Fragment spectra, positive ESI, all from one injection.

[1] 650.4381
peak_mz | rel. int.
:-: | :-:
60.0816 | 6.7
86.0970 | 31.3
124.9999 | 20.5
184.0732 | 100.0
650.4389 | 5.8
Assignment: Likely the lipid PC 25:1;O (C33H65NO9P, [M]+). Confidence 0.70. Energy setting: 27.5.
Peak assignments: m/z 60.0816 C3H10N+; m/z 86.0970 C5H12N+; m/z 124.9999 C2H6O4P+; m/z 184.0732 C5H15NO4P+; m/z 650.4389 C33H65NO9P+ (precursor)

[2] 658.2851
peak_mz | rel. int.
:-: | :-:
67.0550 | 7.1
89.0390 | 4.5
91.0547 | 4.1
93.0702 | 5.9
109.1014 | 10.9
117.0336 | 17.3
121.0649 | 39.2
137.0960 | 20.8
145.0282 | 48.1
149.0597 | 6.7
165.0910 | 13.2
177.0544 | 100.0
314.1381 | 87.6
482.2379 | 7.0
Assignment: Best ion formula, uncertain: C34H44NO12+. Confidence 0.83. Energy setting: 27.5.
Peak assignments: m/z 67.0550 C5H7+; m/z 89.0390 C7H5+; m/z 91.0547 C7H7+; m/z 93.0702 C7H9+; m/z 109.1014 C8H13+; m/z 117.0336 C8H5O+; m/z 121.0649 C8H9O+; m/z 137.0960 C9H13O+; m/z 145.0282 C9H5O2+; m/z 149.0597 C9H9O2+; m/z 165.0910 C10H13O2+; m/z 177.0544 C10H9O3+; m/z 314.1381 C18H20NO4+; m/z 482.2379 C24H36NO9+

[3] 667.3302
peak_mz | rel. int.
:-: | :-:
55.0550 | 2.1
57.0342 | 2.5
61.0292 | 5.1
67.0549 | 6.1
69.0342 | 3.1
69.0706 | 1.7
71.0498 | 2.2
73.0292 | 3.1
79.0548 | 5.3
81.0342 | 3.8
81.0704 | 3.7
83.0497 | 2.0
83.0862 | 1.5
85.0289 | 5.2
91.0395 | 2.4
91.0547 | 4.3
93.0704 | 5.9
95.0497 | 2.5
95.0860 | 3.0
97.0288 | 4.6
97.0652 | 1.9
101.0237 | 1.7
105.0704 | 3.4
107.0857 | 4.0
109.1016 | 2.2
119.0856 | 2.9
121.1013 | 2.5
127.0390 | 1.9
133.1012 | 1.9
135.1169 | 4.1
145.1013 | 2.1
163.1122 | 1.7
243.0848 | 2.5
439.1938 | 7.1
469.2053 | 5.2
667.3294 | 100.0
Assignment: Best ion formula, uncertain: C32H52NaO13+. Confidence 0.59. Energy setting: 27.5.
Peak assignments: m/z 55.0550 C4H7+; m/z 57.0342 C3H5O+; m/z 61.0292 C2H5O2+; m/z 67.0549 C5H7+; m/z 69.0342 C4H5O+; m/z 69.0706 C5H9+; m/z 71.0498 C4H7O+; m/z 73.0292 C3H5O2+; m/z 79.0548 C6H7+; m/z 81.0342 C5H5O+; m/z 81.0704 C6H9+; m/z 83.0497 C5H7O+; m/z 83.0862 C6H11+; m/z 85.0289 C4H5O2+; m/z 91.0395 C3H7O3+; m/z 91.0547 C7H7+; m/z 93.0704 C7H9+; m/z 95.0497 C6H7O+; m/z 95.0860 C7H11+; m/z 97.0288 C5H5O2+; m/z 97.0652 C6H9O+; m/z 101.0237 C4H5O3+; m/z 105.0704 C8H9+; m/z 107.0857 C8H11+; m/z 109.1016 C8H13+; m/z 119.0856 C9H11+; m/z 121.1013 C9H13+; m/z 127.0390 C6H7O3+; m/z 133.1012 C10H13+; m/z 135.1169 C10H15+; m/z 145.1013 C11H13+; m/z 163.1122 C11H15O+; m/z 243.0848 C9H16NaO6+; m/z 439.1938 C20H32NaO9+; m/z 469.2053 C21H34NaO10+; m/z 667.3294 C32H52NaO13+ (precursor)

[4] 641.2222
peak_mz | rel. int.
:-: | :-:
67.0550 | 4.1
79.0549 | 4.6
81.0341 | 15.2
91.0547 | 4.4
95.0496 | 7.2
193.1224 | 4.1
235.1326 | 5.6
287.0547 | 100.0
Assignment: Best ion formula, uncertain: C33H37O13+. Confidence 0.83. Energy setting: 27.5.
Peak assignments: m/z 67.0550 C5H7+; m/z 79.0549 C6H7+; m/z 81.0341 C5H5O+; m/z 91.0547 C7H7+; m/z 95.0496 C6H7O+; m/z 193.1224 C12H17O2+; m/z 235.1326 C14H19O3+; m/z 287.0547 C15H11O6+

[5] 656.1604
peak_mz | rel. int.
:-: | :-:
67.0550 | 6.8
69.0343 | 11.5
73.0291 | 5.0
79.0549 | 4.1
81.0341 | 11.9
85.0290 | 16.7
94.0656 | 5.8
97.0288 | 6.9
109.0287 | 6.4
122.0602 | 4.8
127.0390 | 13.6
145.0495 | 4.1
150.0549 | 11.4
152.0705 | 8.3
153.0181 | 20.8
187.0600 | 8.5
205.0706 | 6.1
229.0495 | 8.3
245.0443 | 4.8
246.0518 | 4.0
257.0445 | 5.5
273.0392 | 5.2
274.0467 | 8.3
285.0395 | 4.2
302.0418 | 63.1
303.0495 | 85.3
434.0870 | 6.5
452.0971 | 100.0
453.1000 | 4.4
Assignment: Best ion formula, uncertain: C31H30NO15+. Confidence 0.58. Energy setting: 27.5.
Peak assignments: m/z 67.0550 C5H7+; m/z 69.0343 C4H5O+; m/z 73.0291 C3H5O2+; m/z 79.0549 C6H7+; m/z 81.0341 C5H5O+; m/z 85.0290 C4H5O2+; m/z 94.0656 C6H8N+; m/z 97.0288 C5H5O2+; m/z 109.0287 C6H5O2+; m/z 122.0602 C7H8NO+; m/z 127.0390 C6H7O3+; m/z 145.0495 C6H9O4+; m/z 150.0549 C8H8NO2+; m/z 152.0705 C8H10NO2+; m/z 153.0181 C7H5O4+; m/z 187.0600 C8H11O5+; m/z 205.0706 C8H13O6+; m/z 229.0495 C13H9O4+; m/z 245.0443 C13H9O5+; m/z 257.0445 C14H9O5+; m/z 273.0392 C14H9O6+; m/z 285.0395 C15H9O6+; m/z 302.0418 C15H10O7+•; m/z 303.0495 C15H11O7+; m/z 434.0870 C23H16NO8+; m/z 452.0971 C23H18NO9+

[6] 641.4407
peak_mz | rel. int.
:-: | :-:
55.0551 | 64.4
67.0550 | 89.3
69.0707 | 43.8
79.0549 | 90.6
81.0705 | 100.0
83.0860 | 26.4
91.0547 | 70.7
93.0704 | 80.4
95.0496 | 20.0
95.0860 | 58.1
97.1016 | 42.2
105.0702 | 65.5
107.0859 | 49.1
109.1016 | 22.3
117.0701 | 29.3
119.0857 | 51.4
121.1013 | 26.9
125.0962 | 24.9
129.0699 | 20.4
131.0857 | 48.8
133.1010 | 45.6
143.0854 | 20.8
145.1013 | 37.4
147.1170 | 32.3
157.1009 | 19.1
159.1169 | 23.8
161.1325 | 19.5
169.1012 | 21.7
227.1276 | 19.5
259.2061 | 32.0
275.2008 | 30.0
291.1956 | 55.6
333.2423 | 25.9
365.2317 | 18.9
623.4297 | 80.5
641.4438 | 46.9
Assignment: Small ions: 169.1012 C13H13+, 161.1325 C12H17+, 159.1169 C12H15+, 157.1009 C12H13+, 147.1170 C11H15+, 145.1013 C11H13+, 143.0854 C11H11+, 133.1010 C10H13+, 131.0857 C10H11+, 129.0699 C10H9+, 125.0962 C8H13O+, 121.1013 C9H13+, 119.0857 C9H11+, 117.0701 C9H9+, 109.1016 C8H13+, 107.0859 C8H11+, 105.0702 C8H9+, 97.1016 C7H13+, 95.0860 C7H11+, 95.0496 C6H7O+, 93.0704 C7H9+, 91.0547 C7H7+, 83.0860 C6H11+. Possible markers: 91.0547 (benzyl or tropylium). Energy setting: 27.5.

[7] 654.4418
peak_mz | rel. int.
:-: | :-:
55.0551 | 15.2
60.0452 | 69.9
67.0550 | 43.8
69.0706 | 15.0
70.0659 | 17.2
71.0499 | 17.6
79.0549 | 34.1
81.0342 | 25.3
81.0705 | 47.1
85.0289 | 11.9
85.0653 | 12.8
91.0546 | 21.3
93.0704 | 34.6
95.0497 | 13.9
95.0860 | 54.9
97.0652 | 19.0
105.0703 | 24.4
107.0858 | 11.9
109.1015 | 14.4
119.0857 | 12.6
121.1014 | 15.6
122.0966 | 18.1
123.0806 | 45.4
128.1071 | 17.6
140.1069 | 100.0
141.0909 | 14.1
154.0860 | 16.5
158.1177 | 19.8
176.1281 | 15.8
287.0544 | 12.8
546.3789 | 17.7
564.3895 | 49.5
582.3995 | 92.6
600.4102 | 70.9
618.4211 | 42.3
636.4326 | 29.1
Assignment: Best ion formula, uncertain: C32H64NO12+. Confidence 0.82. Energy setting: 27.5.
Peak assignments: m/z 55.0551 C4H7+; m/z 67.0550 C5H7+; m/z 69.0706 C5H9+; m/z 71.0499 C4H7O+; m/z 79.0549 C6H7+; m/z 81.0342 C5H5O+; m/z 81.0705 C6H9+; m/z 85.0289 C4H5O2+; m/z 85.0653 C5H9O+; m/z 91.0546 C7H7+; m/z 93.0704 C7H9+; m/z 95.0497 C6H7O+; m/z 95.0860 C7H11+; m/z 97.0652 C6H9O+; m/z 105.0703 C8H9+; m/z 107.0858 C8H11+; m/z 109.1015 C8H13+; m/z 119.0857 C9H11+; m/z 121.1014 C9H13+; m/z 123.0806 C8H11O+; m/z 141.0909 C8H13O2+; m/z 154.0860 C8H12NO2+; m/z 158.1177 C8H16NO2+; m/z 176.1281 C8H18NO3+; m/z 564.3895 C32H54NO7+ (loss of H10O5); m/z 582.3995 C32H56NO8+ (loss of H8O4); m/z 600.4102 C32H58NO9+ (loss of 3 H2O); m/z 618.4211 C32H60NO10+ (loss of 2 H2O); m/z 636.4326 C32H62NO11+ (loss of H2O)

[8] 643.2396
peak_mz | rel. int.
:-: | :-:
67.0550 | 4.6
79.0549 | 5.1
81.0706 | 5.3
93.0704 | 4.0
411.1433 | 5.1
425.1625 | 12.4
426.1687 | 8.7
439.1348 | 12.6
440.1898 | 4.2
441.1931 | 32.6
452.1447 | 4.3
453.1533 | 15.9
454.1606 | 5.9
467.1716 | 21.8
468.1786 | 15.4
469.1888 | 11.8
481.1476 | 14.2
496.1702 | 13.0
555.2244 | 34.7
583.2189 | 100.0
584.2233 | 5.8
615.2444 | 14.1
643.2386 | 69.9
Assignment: Best ion formula, uncertain: C34H35N4O9+. Confidence 0.81. Energy setting: 27.5.
Peak assignments: m/z 67.0550 C5H7+; m/z 79.0549 C6H7+; m/z 81.0706 C6H9+; m/z 93.0704 C7H9+; m/z 411.1433 C23H23O7+; m/z 441.1931 C26H25N4O3+; m/z 452.1447 C23H22N3O7+; m/z 453.1533 C23H23N3O7+•; m/z 454.1606 C23H24N3O7+; m/z 481.1476 C24H23N3O8+•; m/z 555.2244 C31H31N4O6+ (loss of C3H4O3); m/z 583.2189 C32H31N4O7+ (loss of C2H4O2); m/z 615.2444 C33H35N4O8+ (loss of CO); m/z 643.2386 C34H35N4O9+ (precursor)

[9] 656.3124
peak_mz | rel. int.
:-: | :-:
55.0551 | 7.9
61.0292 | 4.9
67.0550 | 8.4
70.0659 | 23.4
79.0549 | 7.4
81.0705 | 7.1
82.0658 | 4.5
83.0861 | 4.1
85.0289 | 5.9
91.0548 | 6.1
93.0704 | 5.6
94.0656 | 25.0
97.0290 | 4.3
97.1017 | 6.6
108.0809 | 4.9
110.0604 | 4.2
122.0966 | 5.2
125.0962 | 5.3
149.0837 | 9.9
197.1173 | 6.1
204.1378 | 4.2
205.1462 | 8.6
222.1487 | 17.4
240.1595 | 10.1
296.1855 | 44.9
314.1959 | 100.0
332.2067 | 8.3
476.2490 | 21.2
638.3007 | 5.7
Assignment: Losses from the precursor: C6H12O6 to 476.2490. Tentative formulas, best first: C28H50NO16+ (78% of fragment height); C39H47NO6P+ (79% of fragment height). The first would be C28H49NO16 as [M+H]+. If C28H50NO16+: fragments: 638.3007 C28H48NO15+, 476.2490 C22H38NO10+, 332.2067 C16H30NO6+, 314.1959 C16H28NO5+, 296.1855 C16H26NO4+, 240.1595 C13H22NO3+, 222.1487 C13H20NO2+, 204.1378 C13H18NO+, 197.1173 C11H17O3+, 125.0962 C8H13O+, 122.0966 C8H12N+, 110.0604 C6H8NO+, 108.0809 C7H10N+, 97.1017 C7H13+, 97.0290 C5H5O2+, 94.0656 C6H8N+, 93.0704 C7H9+, 91.0548 C7H7+, 85.0289 C4H5O2+, 83.0861 C6H11+, 82.0658 C5H8N+, 81.0705 C6H9+, 79.0549 C6H7+, 70.0659 C4H8N+, 67.0550 C5H7+, 61.0292 C2H5O2+, 55.0551 C4H7+. Energy setting: 27.5.

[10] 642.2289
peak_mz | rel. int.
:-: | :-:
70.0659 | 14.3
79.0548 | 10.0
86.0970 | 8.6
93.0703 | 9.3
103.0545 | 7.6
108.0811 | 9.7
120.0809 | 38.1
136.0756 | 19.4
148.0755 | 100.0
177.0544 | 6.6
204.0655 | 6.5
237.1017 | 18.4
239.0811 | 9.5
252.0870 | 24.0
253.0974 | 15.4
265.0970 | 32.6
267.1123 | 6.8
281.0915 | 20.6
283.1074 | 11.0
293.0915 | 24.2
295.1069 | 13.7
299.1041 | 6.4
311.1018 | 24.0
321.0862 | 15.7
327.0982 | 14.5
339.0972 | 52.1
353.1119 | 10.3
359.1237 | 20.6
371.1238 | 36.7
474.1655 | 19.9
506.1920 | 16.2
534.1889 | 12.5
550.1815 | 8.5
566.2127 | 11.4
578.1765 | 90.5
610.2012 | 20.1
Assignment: Small ions: 148.0755 C9H10NO+, 136.0756 C8H10NO+, 120.0809 C8H10N+, 108.0811 C7H10N+, 103.0545 C8H7+, 93.0703 C7H9+, 86.0970 C5H12N+, 79.0548 C6H7+. Possible markers: 136.0756 (tyrosine immonium), 120.0809 (phenylalanine immonium). Energy setting: 27.5.

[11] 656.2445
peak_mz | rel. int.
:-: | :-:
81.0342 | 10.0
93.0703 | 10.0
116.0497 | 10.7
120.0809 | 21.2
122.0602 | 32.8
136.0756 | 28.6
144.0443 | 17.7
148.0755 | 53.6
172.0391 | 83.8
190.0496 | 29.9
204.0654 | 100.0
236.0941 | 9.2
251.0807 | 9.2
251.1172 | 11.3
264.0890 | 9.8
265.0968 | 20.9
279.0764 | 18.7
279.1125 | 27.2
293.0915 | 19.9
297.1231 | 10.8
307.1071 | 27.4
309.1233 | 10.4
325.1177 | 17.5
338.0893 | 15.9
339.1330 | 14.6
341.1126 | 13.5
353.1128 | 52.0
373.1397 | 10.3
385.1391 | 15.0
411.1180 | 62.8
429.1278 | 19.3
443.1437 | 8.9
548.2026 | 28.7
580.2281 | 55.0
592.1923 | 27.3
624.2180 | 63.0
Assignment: Losses from the precursor: CH4O to 624.2180. Small ions: 148.0755 C9H10NO+, 136.0756 C8H10NO+, 122.0602 C7H8NO+, 120.0809 C8H10N+, 116.0497 C8H6N+, 93.0703 C7H9+. Possible markers: 136.0756 (tyrosine immonium), 120.0809 (phenylalanine immonium). Tentative formulas, best first: C32H38N3O12+ (100% of fragment height). Energy setting: 27.5.

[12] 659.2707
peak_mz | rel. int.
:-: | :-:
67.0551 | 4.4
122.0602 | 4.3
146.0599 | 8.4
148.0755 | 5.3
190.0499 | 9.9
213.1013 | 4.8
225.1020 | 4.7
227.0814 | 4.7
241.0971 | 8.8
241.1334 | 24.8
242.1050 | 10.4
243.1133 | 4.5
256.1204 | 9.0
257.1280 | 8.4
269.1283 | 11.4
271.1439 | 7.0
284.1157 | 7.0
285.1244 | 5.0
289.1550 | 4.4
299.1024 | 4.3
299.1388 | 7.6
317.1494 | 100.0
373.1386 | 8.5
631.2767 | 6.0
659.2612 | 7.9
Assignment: Small ions: 148.0755 C9H10NO+, 146.0599 C9H8NO+. Tentative formulas, best first: C35H39N4O9+ (97% of fragment height). Energy setting: 27.5.

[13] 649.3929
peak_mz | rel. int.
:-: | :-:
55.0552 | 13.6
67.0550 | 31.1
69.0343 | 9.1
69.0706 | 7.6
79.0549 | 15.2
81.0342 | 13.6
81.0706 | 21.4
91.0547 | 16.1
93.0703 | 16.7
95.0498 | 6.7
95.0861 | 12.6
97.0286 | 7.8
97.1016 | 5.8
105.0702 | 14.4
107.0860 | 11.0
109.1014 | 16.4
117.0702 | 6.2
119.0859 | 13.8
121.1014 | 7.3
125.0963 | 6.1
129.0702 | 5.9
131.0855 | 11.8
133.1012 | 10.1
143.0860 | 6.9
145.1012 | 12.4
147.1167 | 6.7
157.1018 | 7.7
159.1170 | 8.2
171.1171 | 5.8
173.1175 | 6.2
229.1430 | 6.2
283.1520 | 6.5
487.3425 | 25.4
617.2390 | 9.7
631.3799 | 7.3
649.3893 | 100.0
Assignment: Small ions: 173.1175 C9H17O3+, 171.1171 C13H15+, 159.1170 C12H15+, 157.1018 C12H13+, 147.1167 C11H15+, 145.1012 C11H13+, 143.0860 C11H11+, 133.1012 C10H13+, 131.0855 C10H11+, 129.0702 C10H9+, 125.0963 C8H13O+, 121.1014 C9H13+, 119.0859 C9H11+, 117.0702 C9H9+, 109.1014 C8H13+, 107.0860 C8H11+, 105.0702 C8H9+, 97.1016 C7H13+, 97.0286 C5H5O2+, 95.0861 C7H11+, 93.0703 C7H9+, 91.0547 C7H7+. Possible markers: 91.0547 (benzyl or tropylium). Energy setting: 27.5.

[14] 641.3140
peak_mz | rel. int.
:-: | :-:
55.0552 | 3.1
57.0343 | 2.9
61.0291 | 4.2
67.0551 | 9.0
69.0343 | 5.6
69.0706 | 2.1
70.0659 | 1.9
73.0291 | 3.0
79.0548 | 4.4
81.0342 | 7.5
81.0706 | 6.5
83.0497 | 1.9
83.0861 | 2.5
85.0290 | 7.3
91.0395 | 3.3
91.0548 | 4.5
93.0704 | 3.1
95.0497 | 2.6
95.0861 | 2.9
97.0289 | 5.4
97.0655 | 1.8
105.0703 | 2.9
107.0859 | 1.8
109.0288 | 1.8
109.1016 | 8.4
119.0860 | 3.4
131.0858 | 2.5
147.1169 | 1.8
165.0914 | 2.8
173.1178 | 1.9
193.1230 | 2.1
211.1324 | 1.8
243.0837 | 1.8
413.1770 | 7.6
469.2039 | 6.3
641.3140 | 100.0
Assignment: Small ions: 173.1178 C9H17O3+, 165.0914 C10H13O2+, 147.1169 C11H15+, 131.0858 C10H11+, 119.0860 C9H11+, 109.1016 C8H13+, 109.0288 C6H5O2+, 107.0859 C8H11+, 105.0703 C8H9+, 97.0289 C5H5O2+, 95.0861 C7H11+, 95.0497 C6H7O+, 93.0704 C7H9+, 91.0548 C7H7+, 91.0395 C3H7O3+, 85.0290 C4H5O2+, 83.0861 C6H11+, 79.0548 C6H7+. Possible markers: 91.0548 (benzyl or tropylium). Energy setting: 27.5.

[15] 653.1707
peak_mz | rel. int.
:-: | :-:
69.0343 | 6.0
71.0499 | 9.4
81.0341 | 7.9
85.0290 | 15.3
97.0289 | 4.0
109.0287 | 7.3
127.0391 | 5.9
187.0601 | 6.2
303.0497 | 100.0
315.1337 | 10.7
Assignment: Tentatively CC(=O)OCC1OC(Oc2c(-c3ccc(O)c(O)c3)oc3cc(OC4OC(C)C(O)C(O)C4O)cc(O)c3c2=O)C(O)C(O)C1O or a related isomer (C29H32O17, [M+H]+). Confidence 0.52. Energy setting: 27.5.
Peak assignments: m/z 69.0343 C4H5O+; m/z 71.0499 C4H7O+; m/z 81.0341 C5H5O+; m/z 85.0290 C4H5O2+; m/z 97.0289 C5H5O2+; m/z 109.0287 C6H5O2+; m/z 127.0391 C6H7O3+; m/z 187.0601 C8H11O5+; m/z 303.0497 C15H11O7+

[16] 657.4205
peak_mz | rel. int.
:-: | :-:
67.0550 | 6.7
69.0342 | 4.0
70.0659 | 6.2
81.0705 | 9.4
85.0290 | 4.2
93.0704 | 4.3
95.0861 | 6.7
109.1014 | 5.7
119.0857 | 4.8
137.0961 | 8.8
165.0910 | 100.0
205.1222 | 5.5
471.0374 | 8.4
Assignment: Tentative formulas, best first: C35H61O11+ (61% of fragment height). The first would be C35H60O11 as [M+H]+. If C35H61O11+: peaks explained: 205.1222 C13H17O2+, 165.0910 C10H13O2+, 137.0961 C9H13O+, 119.0857 C9H11+, 109.1014 C8H13+, 95.0861 C7H11+, 93.0704 C7H9+, 85.0290 C4H5O2+, 81.0705 C6H9+, 69.0342 C4H5O+, 67.0550 C5H7+. Energy setting: 27.5.

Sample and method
Study organism: Vachellia farnesiana
Acquired on: Q Exactive
Data set: Reference metabolome of Vachellia farnesiana, several tissues, redundant spectra removed
